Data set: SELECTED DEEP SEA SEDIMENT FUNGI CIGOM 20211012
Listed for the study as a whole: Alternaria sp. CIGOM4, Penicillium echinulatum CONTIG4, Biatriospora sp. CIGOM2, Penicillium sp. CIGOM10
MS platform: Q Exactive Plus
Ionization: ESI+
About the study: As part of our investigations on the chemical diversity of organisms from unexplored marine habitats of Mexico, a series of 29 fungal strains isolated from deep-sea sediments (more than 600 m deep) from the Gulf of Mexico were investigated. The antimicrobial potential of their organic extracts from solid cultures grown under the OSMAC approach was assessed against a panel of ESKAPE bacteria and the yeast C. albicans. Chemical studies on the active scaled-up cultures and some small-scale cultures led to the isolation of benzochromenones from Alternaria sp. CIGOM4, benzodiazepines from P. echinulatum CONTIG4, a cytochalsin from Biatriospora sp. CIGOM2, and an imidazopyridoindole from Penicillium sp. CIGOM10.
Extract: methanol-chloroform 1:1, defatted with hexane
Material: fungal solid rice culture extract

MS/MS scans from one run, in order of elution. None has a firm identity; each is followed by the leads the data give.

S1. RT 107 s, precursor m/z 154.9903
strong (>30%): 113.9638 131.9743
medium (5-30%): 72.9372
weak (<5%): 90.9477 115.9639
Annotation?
Reads as inorganic or metal-containing ion.

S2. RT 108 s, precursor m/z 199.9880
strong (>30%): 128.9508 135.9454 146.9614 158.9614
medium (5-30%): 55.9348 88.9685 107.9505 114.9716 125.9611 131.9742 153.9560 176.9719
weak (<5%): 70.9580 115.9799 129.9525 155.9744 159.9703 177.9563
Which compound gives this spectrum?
Reads as inorganic or metal-containing ion.

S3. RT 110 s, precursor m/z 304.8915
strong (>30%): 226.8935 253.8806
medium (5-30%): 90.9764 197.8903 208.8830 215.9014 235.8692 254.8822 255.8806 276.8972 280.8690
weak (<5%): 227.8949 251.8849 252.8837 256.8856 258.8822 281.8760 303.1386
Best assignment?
Reads as inorganic or metal-containing ion.

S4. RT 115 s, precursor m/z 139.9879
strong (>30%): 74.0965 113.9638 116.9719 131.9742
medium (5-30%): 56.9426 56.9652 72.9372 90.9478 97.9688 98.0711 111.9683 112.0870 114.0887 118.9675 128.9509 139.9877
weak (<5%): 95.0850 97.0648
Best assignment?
Reads as inorganic or metal-containing ion.

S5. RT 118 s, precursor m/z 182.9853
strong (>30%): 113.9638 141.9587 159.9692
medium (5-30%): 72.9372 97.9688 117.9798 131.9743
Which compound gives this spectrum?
Reads as inorganic or metal-containing ion.

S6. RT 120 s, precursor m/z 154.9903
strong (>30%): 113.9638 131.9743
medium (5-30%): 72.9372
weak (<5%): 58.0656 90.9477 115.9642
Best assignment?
Reads as inorganic or metal-containing ion.

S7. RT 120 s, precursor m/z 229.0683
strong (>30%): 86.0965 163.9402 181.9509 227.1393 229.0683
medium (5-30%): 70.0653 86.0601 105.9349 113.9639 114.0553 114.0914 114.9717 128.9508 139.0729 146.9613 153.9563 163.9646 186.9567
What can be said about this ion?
Low-mass fragments fit 86.0601 C4H8NO+, 70.0653 C4H8N+. No formula scored well. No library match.

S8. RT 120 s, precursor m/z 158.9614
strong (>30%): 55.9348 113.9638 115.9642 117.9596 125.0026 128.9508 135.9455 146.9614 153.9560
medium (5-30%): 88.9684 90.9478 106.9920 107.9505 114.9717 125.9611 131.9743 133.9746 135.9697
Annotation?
Reads as inorganic or metal-containing ion.

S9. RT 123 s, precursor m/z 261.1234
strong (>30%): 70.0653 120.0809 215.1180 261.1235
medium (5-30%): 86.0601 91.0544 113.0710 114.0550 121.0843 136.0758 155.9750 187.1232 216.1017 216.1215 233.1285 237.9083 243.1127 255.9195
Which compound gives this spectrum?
[M+H]+ of C14H16N2O3; probably cyclo(-L-Phe-D-6-Hyp), O=C1C(Cc2ccccc2)N=C(O)C2(O)CCCN12 or a near isomer.
Chance of each structure for C14H16N2O3 [M+H]+: 0.19 cyclo(-L-Phe-D-6-Hyp), O=C1C(Cc2ccccc2)N=C(O)C2(O)CCCN12; 0.04 cyclo(Phe-4-Hyp), O=C1C(Cc2ccccc2)N=C(O)C2CC(O)CN12; 0.03 3S-hydroxylcyclo(S-Pro-S-Phe), O=C1NC(Cc2ccccc2)C(=O)N2C(O)CCC12; 0.74 other
Annotated peaks: m/z 70.0653 C4H8N+; m/z 86.0601 C4H8NO+; m/z 91.0544 C7H7+; m/z 113.0710 C5H9N2O+; m/z 114.0550 C5H8NO2+; m/z 120.0809 C8H10N+; m/z 136.0758 C8H10NO+; m/z 187.1232 C12H15N2+; m/z 215.1180 C13H15N2O+; m/z 216.1017 C13H14NO2+; m/z 233.1285 C13H17N2O2+; m/z 243.1127 C14H15N2O2+; m/z 261.1235 C14H17N2O3+ precursor

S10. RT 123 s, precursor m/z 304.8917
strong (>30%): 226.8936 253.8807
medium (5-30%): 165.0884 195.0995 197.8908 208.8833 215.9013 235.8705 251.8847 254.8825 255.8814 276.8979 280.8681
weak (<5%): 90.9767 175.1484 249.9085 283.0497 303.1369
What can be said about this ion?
Reads as inorganic or metal-containing ion.

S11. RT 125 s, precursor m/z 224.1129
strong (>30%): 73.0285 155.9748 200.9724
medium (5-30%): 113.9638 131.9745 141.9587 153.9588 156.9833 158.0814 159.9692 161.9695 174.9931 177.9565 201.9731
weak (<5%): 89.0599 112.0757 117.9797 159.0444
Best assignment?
Ion C8H18NO6+, likely [M+NH4]+ of C8H14O6; structure open. Some main peaks are unassigned, so the spectrum may be mixed.

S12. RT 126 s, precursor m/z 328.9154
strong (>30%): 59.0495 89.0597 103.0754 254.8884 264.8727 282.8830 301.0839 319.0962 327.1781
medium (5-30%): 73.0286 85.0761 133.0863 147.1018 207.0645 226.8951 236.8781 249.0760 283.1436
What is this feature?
Reads as inorganic or metal-containing ion. A better scan would help confirm this.

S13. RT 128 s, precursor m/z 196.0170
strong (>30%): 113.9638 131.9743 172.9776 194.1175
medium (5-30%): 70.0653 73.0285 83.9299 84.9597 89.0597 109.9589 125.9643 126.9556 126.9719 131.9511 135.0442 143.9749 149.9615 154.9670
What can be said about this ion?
Reads as inorganic or metal-containing ion.

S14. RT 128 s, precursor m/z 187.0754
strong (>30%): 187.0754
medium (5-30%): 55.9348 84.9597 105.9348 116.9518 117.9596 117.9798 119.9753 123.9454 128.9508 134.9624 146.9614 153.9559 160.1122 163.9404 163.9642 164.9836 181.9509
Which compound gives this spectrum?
Reads as inorganic or metal-containing ion.

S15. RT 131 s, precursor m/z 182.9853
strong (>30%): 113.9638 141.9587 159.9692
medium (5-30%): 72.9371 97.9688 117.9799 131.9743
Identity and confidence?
Reads as inorganic or metal-containing ion.

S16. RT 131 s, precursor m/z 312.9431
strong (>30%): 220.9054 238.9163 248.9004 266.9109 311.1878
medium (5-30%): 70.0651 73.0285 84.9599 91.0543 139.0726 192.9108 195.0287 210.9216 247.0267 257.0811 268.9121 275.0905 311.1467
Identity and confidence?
Reads as inorganic or metal-containing ion.

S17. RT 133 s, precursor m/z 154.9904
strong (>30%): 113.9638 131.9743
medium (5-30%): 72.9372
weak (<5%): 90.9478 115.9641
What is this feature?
Reads as inorganic or metal-containing ion.

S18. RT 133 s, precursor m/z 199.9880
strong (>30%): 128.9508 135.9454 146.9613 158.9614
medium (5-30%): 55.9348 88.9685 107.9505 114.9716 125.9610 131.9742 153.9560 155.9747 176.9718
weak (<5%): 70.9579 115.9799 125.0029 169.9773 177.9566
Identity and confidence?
Reads as inorganic or metal-containing ion.

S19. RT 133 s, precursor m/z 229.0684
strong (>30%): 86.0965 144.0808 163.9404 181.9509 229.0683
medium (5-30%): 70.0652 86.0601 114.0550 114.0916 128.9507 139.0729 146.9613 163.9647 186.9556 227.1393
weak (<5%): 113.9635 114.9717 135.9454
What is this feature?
Low-mass fragments fit 86.0601 C4H8NO+, 70.0652 C4H8N+. No formula scored well. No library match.

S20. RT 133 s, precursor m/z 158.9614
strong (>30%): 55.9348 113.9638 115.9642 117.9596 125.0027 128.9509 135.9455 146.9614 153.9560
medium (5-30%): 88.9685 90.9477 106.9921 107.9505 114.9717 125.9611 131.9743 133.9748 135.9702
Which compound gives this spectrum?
Reads as inorganic or metal-containing ion.

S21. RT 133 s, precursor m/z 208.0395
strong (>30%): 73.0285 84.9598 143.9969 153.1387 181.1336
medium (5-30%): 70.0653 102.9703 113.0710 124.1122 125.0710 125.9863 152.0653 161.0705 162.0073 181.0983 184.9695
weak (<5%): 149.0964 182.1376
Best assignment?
Low-mass fragments fit 113.0710 C5H9N2O+, 73.0285 C3H5O2+, 70.0653 C4H8N+. No formula scored well. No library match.

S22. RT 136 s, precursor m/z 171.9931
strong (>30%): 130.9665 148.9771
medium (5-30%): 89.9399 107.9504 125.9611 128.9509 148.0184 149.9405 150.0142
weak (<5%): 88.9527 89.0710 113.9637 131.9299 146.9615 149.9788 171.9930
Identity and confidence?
Reads as inorganic or metal-containing ion.

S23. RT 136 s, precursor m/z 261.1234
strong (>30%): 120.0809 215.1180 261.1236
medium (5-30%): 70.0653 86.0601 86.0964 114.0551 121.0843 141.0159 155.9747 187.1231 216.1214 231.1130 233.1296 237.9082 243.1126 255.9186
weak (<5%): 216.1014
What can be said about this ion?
[M+H]+ of C14H16N2O3; probably cyclo(-L-Phe-D-6-Hyp), O=C1C(Cc2ccccc2)N=C(O)C2(O)CCCN12 or a near isomer.
Chance of each structure for C14H16N2O3 [M+H]+: 0.19 cyclo(-L-Phe-D-6-Hyp), O=C1C(Cc2ccccc2)N=C(O)C2(O)CCCN12; 0.04 cyclo(Phe-4-Hyp), O=C1C(Cc2ccccc2)N=C(O)C2CC(O)CN12; 0.03 3S-hydroxylcyclo(S-Pro-S-Phe), O=C1NC(Cc2ccccc2)C(=O)N2C(O)CCC12; 0.74 other
Annotated peaks: m/z 70.0653 C4H8N+; m/z 86.0601 C4H8NO+; m/z 86.0964 C5H12N+; m/z 114.0551 C5H8NO2+; m/z 120.0809 C8H10N+; m/z 187.1231 C12H15N2+; m/z 215.1180 C13H15N2O+; m/z 216.1014 C13H14NO2+; m/z 231.1130 C13H15N2O2+; m/z 243.1126 C14H15N2O2+; m/z 261.1236 C14H17N2O3+ precursor

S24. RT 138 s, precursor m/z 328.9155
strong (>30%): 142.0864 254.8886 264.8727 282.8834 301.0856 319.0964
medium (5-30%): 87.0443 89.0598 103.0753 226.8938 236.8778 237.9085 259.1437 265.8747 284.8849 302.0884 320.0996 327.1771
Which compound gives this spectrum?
Reads as inorganic or metal-containing ion. A better scan would help confirm this.

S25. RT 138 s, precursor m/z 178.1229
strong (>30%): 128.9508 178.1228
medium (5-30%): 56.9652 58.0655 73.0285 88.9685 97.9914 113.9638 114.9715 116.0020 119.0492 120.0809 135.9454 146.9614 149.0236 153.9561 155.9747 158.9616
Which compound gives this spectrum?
Ion formula probably C11H16NO+. Some main peaks are unassigned, so the spectrum may be mixed.
